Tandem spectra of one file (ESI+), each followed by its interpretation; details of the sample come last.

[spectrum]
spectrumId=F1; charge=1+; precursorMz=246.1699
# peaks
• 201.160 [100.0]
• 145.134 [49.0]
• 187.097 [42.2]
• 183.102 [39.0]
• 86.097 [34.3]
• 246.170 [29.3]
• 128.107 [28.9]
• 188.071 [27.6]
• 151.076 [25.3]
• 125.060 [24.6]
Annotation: Tentative composition C12H24NO4+. RT 1.3 min.
Peaks:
- m/z 86.097 C5H12N+ (loss of C7H12O4)
- m/z 125.060 C7H9O2+ (loss of C5H15NO2)
- m/z 128.107 C7H14NO+ (loss of C5H10O3)
- m/z 151.076 C9H11O2+ (loss of C3H13NO2)
- m/z 183.102 C10H15O3+ (loss of C2H9NO)
- m/z 187.097 C9H15O4+ (loss of C3H9N)
- m/z 246.170 C12H24NO4+ precursor

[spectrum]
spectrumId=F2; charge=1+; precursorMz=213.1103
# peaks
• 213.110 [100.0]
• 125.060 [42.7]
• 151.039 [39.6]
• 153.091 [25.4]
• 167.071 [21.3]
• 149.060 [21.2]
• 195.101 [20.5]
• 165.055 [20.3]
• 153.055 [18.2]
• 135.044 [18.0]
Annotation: Precursor loses H2O to 195.101. Fragments with one fitting formula: 153.055 C8H9O3+, 125.060 C7H9O2+. Formula: undetermined. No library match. RT 1.1 min.

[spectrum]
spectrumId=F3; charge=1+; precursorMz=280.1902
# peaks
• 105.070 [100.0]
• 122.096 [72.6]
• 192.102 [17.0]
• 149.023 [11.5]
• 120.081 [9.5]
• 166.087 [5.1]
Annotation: Tentative composition C16H26NO3+. RT 1.1 min.
Peaks:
- m/z 105.070 C8H9+ (loss of C8H17NO3)
- m/z 120.081 C8H10N+ (loss of C8H16O3)
- m/z 122.096 C8H12N+ (loss of C8H14O3)
- m/z 149.023 C8H5O3+ (loss of C8H21N)
- m/z 166.087 C9H12NO2+ (loss of C7H14O)
- m/z 192.102 C11H14NO2+ (loss of C5H12O)

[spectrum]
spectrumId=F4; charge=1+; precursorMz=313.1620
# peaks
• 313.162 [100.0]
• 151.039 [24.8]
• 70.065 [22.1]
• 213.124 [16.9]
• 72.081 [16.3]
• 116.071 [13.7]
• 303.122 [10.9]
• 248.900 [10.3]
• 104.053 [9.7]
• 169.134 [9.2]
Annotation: Fragments with one fitting formula: 116.071 C5H10NO2+, 72.081 C4H10N+, 70.065 C4H8N+. Formula: undetermined. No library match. RT 1.2 min.

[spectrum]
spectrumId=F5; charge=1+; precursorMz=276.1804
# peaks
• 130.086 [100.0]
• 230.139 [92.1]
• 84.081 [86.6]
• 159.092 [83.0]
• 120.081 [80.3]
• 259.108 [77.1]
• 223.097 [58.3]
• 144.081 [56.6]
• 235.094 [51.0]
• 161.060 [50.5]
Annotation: Tentatively the lipid CAR 6:0;O (C13H25NO5, [M+H]+). This scan alone may not settle the call. RT 1.3 min.
Peaks:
- m/z 84.081 C5H10N+ (loss of C8H16O5)
- m/z 120.081 C8H10N+ (loss of C5H16O5)
- m/z 130.086 C6H12NO2+ (loss of C7H14O3)
- m/z 144.081 C10H10N+ (loss of C3H16O5)
- m/z 230.139 C11H20NO4+ (loss of C2H6O)

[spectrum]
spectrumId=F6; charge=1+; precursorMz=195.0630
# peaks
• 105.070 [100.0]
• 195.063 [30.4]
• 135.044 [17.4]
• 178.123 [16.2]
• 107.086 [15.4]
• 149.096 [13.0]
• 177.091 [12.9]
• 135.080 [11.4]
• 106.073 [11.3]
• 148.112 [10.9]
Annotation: Tentative composition C8H12NaO4+. This scan alone may not settle the call. RT 1.3 min.
Peaks:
- m/z 135.044 C8H7O2+ (loss of H5NaO2)
- m/z 195.063 C8H12NaO4+ precursor

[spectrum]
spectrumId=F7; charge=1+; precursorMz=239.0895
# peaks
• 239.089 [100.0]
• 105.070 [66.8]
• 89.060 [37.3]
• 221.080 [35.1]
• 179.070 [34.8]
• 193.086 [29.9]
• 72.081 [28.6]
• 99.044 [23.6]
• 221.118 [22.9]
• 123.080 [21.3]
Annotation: Fragments with one fitting formula: 105.070 C8H9+, 99.044 C5H7O2+, 89.060 C4H9O2+, 72.081 C4H10N+. Formula candidates: C6H16N4O4P+ (score 0.30, explains 82%). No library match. RT 1.3 min.

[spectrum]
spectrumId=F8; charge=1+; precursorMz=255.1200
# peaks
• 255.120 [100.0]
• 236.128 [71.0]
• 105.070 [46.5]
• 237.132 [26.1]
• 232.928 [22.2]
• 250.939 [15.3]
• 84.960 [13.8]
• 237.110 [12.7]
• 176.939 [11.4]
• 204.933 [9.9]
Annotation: Tentative composition C11H20NaO5+. Much of the strong signal is not assigned to this ion. RT 1.2 min.

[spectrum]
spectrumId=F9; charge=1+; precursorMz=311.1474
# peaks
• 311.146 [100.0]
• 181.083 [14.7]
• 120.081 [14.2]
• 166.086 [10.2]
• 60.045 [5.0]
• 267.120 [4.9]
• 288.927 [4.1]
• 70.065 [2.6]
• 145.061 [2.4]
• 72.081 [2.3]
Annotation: Fragments with one fitting formula: 145.061 C5H9N2O3+, 120.081 C8H10N+, 72.081 C4H10N+, 70.065 C4H8N+, 60.045 C2H6NO+. Formula candidates: C12H19N6O4+ (score 0.26, explains 80%). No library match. RT 1.3 min.

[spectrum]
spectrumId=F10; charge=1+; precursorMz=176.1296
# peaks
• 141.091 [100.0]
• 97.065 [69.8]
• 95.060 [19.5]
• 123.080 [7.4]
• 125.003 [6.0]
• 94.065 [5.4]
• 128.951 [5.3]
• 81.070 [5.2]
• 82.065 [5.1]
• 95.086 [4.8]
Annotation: Formula: undetermined. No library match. RT 1.2 min.

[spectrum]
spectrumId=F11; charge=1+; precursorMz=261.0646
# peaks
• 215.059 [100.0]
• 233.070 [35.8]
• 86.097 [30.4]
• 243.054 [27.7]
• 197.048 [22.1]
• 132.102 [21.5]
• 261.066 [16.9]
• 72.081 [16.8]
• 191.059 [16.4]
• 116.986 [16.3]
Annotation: Reads as metal adduct ion. RT 1.1 min.

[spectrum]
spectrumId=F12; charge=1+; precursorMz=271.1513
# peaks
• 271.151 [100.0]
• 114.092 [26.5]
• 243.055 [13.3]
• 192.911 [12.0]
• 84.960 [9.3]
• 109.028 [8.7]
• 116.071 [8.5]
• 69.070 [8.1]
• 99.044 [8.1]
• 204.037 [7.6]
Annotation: Fragments with one fitting formula: 114.092 C6H12NO+, 69.070 C5H9+. Formula: undetermined. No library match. RT 1.1 min.

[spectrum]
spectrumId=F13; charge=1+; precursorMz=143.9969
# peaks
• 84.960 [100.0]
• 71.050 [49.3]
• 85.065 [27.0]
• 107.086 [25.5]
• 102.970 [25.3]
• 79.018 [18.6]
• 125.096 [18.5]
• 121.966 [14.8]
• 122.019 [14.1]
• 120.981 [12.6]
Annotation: Likely calcium adduct ion: CaC3H6NO3+. RT 1.1 min.

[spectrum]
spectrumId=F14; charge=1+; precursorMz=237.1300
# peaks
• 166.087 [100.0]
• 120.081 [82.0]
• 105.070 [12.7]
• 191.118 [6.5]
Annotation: Fragments with one fitting formula: 105.070 C8H9+. Formula: undetermined. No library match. RT 1.1 min.

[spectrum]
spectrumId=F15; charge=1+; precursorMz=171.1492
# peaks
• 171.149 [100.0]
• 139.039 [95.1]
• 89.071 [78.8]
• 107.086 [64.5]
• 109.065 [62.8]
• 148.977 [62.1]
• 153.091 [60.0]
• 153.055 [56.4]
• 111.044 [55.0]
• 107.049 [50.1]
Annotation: Tentative composition C9H19N2O+. This scan alone may not settle the call. Much of the strong signal is not assigned to this ion. RT 1.1 min.

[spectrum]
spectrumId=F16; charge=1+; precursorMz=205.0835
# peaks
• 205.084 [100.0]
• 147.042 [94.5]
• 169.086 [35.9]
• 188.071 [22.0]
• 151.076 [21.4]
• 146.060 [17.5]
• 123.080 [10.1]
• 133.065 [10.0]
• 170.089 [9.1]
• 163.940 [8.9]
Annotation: Tentative composition C10H14NaO3+. RT 1.3 min.
Peaks:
- m/z 133.065 C9H9O+ (loss of CH5NaO2)
- m/z 147.042 C7H8NaO2+ (loss of C3H6O)
- m/z 151.076 C9H11O2+ (loss of CH3NaO)
- m/z 169.086 C9H13O3+ (loss of CHNa)
- m/z 205.084 C10H14NaO3+ precursor

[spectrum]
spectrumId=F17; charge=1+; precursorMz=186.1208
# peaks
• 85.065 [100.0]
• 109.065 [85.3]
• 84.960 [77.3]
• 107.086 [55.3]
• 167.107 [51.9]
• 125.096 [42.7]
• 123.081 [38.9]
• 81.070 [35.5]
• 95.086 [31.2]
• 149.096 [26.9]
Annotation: Formula: undetermined. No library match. RT 1.4 min.

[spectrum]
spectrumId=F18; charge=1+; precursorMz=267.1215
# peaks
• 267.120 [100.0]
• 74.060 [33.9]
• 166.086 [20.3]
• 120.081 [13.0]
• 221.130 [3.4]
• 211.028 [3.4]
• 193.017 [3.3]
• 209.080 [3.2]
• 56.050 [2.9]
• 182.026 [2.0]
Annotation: Fragments with one fitting formula: 120.081 C8H10N+, 74.060 C3H8NO+, 56.050 C3H6N+. Formula: undetermined. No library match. RT 1.1 min.

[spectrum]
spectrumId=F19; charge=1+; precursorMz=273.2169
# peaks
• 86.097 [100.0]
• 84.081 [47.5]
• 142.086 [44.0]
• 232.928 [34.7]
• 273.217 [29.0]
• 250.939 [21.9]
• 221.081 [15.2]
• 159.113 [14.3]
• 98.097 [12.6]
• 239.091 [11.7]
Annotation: Tentative composition C14H29N2O3+. RT 1.3 min.
Peaks:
- m/z 84.081 C5H10N+ (loss of C9H19NO3)
- m/z 86.097 C5H12N+ (loss of C9H17NO3)
- m/z 98.097 C6H12N+ (loss of C8H17NO3)
- m/z 142.086 C7H12NO2+ (loss of C7H17NO)
- m/z 159.113 C7H15N2O2+ (loss of C7H14O)
- m/z 273.217 C14H29N2O3+ precursor

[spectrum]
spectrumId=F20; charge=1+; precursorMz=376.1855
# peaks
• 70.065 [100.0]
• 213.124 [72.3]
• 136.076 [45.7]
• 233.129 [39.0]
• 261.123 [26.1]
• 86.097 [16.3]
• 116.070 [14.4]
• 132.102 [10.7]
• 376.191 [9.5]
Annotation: Likely Tyr-Pro-Pro, NC(Cc1ccc(O)cc1)C(=O)N1CCCC1C(=O)N1CCCC1C(=O)O or a close isomer (C19H25N3O5, [M+H]+). Likely class: Polypeptides. RT 1.1 min.
Possible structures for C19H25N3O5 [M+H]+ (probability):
- Tyr-Pro-Pro, NC(Cc1ccc(O)cc1)C(=O)N1CCCC1C(=O)N1CCCC1C(=O)O 74%
- none of these 26%
Peaks:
- m/z 70.065 C4H8N+
- m/z 86.097 C5H12N+
- m/z 116.070 C5H10NO2+
- m/z 132.102 C6H14NO2+
- m/z 136.076 C8H10NO+
- m/z 213.124 C10H17N2O3+ (loss of C9H9NO2)
- m/z 233.129 C13H17N2O2+ (loss of C6H9NO3)
- m/z 261.123 C14H17N2O3+ (loss of C5H9NO2)
- m/z 376.191 C19H26N3O5+ precursor

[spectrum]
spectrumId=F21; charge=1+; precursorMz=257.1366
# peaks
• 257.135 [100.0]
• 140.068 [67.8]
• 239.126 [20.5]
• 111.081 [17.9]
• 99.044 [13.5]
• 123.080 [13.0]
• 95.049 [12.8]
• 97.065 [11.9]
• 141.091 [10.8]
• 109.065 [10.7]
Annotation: Precursor loses H2O to 239.126. Fragments with one fitting formula: 111.081 C7H11O+, 97.065 C6H9O+, 95.049 C6H7O+. Formula: undetermined. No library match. RT 1.2 min.

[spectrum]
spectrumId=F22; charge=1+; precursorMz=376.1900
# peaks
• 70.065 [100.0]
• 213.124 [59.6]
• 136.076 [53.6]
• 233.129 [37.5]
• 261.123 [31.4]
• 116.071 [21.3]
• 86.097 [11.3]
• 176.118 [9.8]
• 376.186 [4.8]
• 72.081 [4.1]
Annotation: Fragments with one fitting formula: 116.071 C5H10NO2+, 86.097 C5H12N+, 70.065 C4H8N+. Formula candidates: C16H30N3O5S+ (score 0.48, explains 93%). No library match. RT 1.3 min.

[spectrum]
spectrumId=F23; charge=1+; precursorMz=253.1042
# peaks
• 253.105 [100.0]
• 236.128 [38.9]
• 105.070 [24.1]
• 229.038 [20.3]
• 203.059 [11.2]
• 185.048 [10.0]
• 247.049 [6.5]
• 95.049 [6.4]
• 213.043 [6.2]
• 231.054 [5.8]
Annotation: Composition C11H18NaO5+; not identified further. This scan alone may not settle the call. RT 1.3 min.

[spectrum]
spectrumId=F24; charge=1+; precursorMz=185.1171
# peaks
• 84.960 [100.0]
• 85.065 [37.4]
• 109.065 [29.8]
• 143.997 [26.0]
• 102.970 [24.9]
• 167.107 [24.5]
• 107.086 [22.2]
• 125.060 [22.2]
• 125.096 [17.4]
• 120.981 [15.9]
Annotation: Likely formula C10H16O3 ([M+H]+, ion C10H17O3+). RT 1.2 min.
Peaks:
- m/z 85.065 C5H9O+ (loss of C5H8O2)
- m/z 107.086 C8H11+ (loss of C2H6O3)
- m/z 109.065 C7H9O+ (loss of C3H8O2)
- m/z 125.060 C7H9O2+ (loss of C3H8O)
- m/z 167.107 C10H15O2+ (loss of H2O)

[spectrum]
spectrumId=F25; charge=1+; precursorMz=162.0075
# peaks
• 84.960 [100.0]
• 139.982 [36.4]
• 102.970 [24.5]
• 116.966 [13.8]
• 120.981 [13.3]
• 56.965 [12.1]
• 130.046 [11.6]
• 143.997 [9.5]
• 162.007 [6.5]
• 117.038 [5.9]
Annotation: Reads as metal adduct ion. RT 1.1 min.

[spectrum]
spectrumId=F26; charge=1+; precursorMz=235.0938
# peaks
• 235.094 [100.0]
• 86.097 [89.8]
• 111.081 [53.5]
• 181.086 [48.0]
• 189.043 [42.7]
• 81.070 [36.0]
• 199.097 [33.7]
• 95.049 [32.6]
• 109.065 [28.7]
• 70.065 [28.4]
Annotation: Fragments with one fitting formula: 111.081 C7H11O+, 109.065 C7H9O+, 95.049 C6H7O+, 86.097 C5H12N+, 81.070 C6H9+, 70.065 C4H8N+. Formula: undetermined. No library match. RT 1.4 min.

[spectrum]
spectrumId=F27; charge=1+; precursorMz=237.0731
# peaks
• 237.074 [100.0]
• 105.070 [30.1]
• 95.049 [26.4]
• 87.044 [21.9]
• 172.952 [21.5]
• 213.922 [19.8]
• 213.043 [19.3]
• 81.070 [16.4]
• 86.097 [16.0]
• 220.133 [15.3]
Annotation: Fragments with one fitting formula: 105.070 C8H9+, 87.044 C4H7O2+, 86.097 C5H12N+, 81.070 C6H9+. Formula candidates: C8H17N2O2S2+ (score 0.34, explains 55%). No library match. RT 1.3 min.

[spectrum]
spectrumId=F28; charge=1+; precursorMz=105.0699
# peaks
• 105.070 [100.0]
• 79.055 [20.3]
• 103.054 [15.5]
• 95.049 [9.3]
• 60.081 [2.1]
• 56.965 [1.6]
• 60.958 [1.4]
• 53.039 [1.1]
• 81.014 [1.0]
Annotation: Composition C8H9+; not identified further. This scan alone may not settle the call. RT 1.2 min.

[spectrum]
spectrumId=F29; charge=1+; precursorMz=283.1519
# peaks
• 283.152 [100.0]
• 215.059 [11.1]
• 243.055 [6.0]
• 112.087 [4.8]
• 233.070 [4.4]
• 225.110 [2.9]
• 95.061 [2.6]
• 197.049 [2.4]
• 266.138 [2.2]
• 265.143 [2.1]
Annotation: Tentative composition C13H24NaO5+. This scan alone may not settle the call. RT 1.2 min.

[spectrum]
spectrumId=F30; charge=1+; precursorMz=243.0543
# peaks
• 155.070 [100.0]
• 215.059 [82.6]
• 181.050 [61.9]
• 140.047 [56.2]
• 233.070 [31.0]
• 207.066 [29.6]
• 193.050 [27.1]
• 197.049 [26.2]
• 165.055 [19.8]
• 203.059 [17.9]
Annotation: Precursor loses CO to 215.059, CH2O2 to 197.049. Fragments with one fitting formula: 155.070 C8H11O3+. Formula candidates: C10H12ClN2O3+ (score 0.09, explains 74%). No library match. RT 1.2 min.

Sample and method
Organism or sample type: Homo sapiens
Instrument: Q Exactive
This injection: clinical group: healthy; extract: ethanol-water (9:1); material: vagina; method: C18 positive ESI, Q Exactive
Project: Amerindians UrbanizationGradient
MassIVE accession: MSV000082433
